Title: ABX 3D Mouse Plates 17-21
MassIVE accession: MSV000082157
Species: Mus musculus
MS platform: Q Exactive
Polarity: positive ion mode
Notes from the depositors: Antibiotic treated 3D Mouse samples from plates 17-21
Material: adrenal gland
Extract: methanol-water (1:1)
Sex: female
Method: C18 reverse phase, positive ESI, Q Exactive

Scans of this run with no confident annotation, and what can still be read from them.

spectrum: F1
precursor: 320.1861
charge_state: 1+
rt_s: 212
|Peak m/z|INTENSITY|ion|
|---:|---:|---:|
|164.071|98|C9H10NO2+|
|174.946|7||
|180.066|13|C9H10NO3+|
|181.074|67|C9H11NO3+•|
|300.285|7||
|320.185|100|C18H26NO4+ precursor|
END
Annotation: Ion C18H26NO4+, likely [M+H]+ of C18H25NO4; structure open. Estimated probability 0.77.

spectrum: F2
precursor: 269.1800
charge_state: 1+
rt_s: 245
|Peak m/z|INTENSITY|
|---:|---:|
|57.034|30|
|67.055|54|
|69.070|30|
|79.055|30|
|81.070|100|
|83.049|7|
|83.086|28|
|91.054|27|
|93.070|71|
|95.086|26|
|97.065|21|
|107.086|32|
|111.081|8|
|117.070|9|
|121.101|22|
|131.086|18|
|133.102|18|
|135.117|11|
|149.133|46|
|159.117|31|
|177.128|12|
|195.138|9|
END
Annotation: Small ions: 149.133 C11H17+, 135.117 C10H15+, 133.102 C10H13+, 107.086 C8H11+, 93.070 C7H9+, 91.054 C7H7+, 83.086 C6H11+, 81.070 C6H9+, 79.055 C6H7+, 69.070 C5H9+, 67.055 C5H7+, 57.034 C3H5O+. Possible markers: 91.054 (benzyl or tropylium).

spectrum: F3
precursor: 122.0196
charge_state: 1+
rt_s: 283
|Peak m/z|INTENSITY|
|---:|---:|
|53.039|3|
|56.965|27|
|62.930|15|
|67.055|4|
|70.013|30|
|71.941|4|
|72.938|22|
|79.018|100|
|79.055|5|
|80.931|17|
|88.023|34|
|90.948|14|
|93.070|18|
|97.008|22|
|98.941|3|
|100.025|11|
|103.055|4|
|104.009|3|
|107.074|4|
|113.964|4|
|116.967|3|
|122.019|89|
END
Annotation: Unassigned.

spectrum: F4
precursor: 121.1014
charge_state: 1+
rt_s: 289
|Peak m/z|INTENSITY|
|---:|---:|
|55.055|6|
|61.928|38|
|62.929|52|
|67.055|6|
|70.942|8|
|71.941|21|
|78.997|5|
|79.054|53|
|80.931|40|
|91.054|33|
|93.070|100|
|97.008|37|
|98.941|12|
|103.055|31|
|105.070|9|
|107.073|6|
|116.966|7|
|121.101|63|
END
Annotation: The ion is C9H13+.

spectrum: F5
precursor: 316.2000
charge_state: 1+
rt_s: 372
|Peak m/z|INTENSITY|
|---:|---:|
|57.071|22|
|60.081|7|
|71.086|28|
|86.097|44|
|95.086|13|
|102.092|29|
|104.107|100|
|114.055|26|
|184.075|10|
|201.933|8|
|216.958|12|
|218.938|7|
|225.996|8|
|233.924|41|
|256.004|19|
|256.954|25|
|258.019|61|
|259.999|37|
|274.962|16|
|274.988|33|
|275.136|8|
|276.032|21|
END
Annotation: Small ions: 114.055 C5H8NO2+, 104.107 C5H14NO+, 102.092 C5H12NO+, 95.086 C7H11+, 86.097 C5H12N+, 60.081 C3H10N+. Possible markers: 104.107 (choline).

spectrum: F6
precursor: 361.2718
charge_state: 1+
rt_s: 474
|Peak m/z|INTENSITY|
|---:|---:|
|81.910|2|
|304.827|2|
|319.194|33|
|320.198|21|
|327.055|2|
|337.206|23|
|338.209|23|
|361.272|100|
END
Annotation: Tentative composition C21H38NaO3+. This ion alone may not settle the call. Much of the strong signal is not assigned to this ion.

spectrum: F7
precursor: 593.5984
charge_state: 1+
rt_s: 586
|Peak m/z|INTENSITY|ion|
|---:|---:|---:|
|64.911|5||
|72.933|6||
|88.047|6||
|99.109|6||
|110.107|6||
|176.154|7||
|207.235|5||
|302.844|5||
|309.328|27||
|310.310|100|C20H40NO+|
|311.315|9||
|327.339|26||
|349.206|6||
|450.217|7||
|515.225|6||
END
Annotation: Tentative composition C38H77N2O2+. The call may need more than this one scan. Estimated probability 0.75.
Chance of each structure for C38H76N2O2 [M+H]+: 0.47 CCCCCCCCCCCCCCCCCC(=O)NCCNC(=O)CCCCCCCCCCCCCCCCC; 0.53 not listed
